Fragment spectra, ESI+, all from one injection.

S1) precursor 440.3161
dominant, > 50 %: 423.3136 [C28H41NO2+•]	440.3163 [C28H42NO3+ precursor]
minor, 5–20 %: 366.2433 [C24H32NO2+ (C4H10O lost)]	367.2502	424.3174
trace, ≤ 5 %: 57.0704	310.1799	368.2572 [C24H34NO2+ (C4H8O lost)]	384.2530	408.2902 [C27H38NO2+ (CH4O lost)]
Result: C28H42NO3+; most likely C28H41NO3 as [M+H]+. No structure assigned. Confidence 0.71. Retention time: 357 s.

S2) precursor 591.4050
dominant, > 50 %: 57.0704 [C4H9+]
major, 20–50 %: 431.2586 [C29H35O3+]
minor, 5–20 %: 195.1382 [C12H19O2+]	303.1376 [C21H19O2+]	321.1487 [C21H21O3+]	375.1954 [C25H27O3+]	461.2689 [C30H37O4+]	517.3319 [C34H45O4+ (C4H10O lost)]
trace, ≤ 5 %: 109.1013 [C8H13+]	377.2119 [C25H29O3+]	432.2653	460.2604	487.3214	518.3350
Result: Tentative composition C38H55O5+. Confidence 0.56. Retention time: 360 s.

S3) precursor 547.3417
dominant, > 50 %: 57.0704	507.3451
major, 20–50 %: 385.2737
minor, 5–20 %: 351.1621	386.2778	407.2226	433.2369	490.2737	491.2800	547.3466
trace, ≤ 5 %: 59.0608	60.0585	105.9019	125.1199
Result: Low-mass fragments fit 57.0704 C4H9+. Tentative formulas, best first: C27H51N2O7S+ (score 0.28, explains 88%). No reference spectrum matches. Retention time: 356 s.

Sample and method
Source given for the study: environmental samples
Mass spectrometer: Q Exactive
Preparation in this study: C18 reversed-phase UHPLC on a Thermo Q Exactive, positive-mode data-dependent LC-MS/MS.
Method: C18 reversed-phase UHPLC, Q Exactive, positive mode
Project: EMP 500 Metabolomics
Accession: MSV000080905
